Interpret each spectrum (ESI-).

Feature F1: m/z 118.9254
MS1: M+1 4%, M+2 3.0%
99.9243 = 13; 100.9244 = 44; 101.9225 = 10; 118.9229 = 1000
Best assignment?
Reads as inorganic or metal-containing ion. Elutes at 6.3 min. Collision energy 21.5.

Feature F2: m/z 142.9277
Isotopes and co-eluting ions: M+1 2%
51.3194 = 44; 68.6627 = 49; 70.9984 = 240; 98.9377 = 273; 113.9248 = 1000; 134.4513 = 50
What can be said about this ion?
Reads as inorganic or metal-containing ion. A better scan would help confirm this. Elutes at 6.4 min. Collision energy 21.5.

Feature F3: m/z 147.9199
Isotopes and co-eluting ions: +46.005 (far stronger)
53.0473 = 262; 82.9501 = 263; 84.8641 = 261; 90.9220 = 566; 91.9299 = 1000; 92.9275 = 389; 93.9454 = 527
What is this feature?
Reads as inorganic or metal-containing ion. A better scan would help confirm this. Elutes at 6.4 min. Collision energy 21.5.

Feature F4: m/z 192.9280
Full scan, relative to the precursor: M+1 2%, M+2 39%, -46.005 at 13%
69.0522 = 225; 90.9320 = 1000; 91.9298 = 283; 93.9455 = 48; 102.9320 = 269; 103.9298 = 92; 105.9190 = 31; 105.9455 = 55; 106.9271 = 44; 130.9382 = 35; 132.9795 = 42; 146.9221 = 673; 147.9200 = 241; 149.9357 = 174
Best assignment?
Reads as inorganic or metal-containing ion. Elutes at 6.4 min. Collision energy 21.5.

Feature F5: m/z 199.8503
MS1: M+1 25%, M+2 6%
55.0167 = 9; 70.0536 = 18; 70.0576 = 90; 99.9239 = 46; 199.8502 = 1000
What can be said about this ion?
Reads as inorganic or metal-containing ion. A better scan would help confirm this. Elutes at 6.4 min. Collision energy 21.5.

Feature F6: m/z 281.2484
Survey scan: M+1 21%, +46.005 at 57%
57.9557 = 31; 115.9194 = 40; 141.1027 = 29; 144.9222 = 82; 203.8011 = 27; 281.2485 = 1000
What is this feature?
Ion formula probably C18H33O2-. Elutes at 6.4 min. Collision energy 21.5.

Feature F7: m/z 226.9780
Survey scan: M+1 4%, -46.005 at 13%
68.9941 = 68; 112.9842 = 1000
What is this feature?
Reads as inorganic or metal-containing ion. A better scan would help confirm this. Elutes at 6.4 min. Collision energy 21.5.

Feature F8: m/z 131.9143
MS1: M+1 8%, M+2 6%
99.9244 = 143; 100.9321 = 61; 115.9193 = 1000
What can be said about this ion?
Reads as inorganic or metal-containing ion. A better scan would help confirm this. Elutes at 6.4 min. Collision energy 21.5.

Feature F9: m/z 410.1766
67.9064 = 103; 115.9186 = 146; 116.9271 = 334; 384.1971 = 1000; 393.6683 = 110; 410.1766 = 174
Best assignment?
Likely iron adduct ion: FeC17H37NO4Cl-. A better scan would help confirm this. Elutes at 6.4 min. Collision energy 21.5.

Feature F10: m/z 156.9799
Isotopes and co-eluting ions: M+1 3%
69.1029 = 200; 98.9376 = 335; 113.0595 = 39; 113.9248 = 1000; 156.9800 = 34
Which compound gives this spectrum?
Reads as inorganic or metal-containing ion. Elutes at 6.4 min. Collision energy 21.5.

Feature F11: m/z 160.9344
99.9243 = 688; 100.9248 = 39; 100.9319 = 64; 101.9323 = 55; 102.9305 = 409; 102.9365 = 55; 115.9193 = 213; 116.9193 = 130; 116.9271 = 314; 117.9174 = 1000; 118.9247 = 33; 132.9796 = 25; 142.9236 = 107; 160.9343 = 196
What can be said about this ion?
Reads as inorganic or metal-containing ion. The spectrum may be mixed. Elutes at 6.4 min. Collision energy 21.5.

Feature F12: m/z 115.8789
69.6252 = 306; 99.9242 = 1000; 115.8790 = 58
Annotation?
Reads as inorganic or metal-containing ion. A better scan would help confirm this. The spectrum may be mixed. Elutes at 6.4 min. Collision energy 21.5.

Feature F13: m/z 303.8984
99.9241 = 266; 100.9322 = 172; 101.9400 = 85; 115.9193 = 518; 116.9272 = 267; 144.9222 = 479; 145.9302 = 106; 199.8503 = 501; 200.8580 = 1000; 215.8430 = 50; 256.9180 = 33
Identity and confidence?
Reads as inorganic or metal-containing ion. Elutes at 6.5 min. Collision energy 21.5.

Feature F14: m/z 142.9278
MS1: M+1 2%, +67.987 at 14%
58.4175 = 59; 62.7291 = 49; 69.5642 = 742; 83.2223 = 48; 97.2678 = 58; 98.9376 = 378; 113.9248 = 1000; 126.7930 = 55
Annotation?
Reads as inorganic or metal-containing ion. A better scan would help confirm this. Elutes at 6.5 min. Collision energy 21.5.

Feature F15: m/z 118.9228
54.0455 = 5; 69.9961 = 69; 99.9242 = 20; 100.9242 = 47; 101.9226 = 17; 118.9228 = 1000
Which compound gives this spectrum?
Reads as inorganic or metal-containing ion. Elutes at 6.6 min. Collision energy 21.5.

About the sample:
Sample origin: Solanum lycopersicum
Mass spectrometer: Thermo Q Exactive Plus Orbitrap
Extract: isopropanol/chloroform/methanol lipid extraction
Material: roots
Method: C30 reversed phase, negative mode
Strain: Moneymaker
Treatment: control (no waterlogging)
Data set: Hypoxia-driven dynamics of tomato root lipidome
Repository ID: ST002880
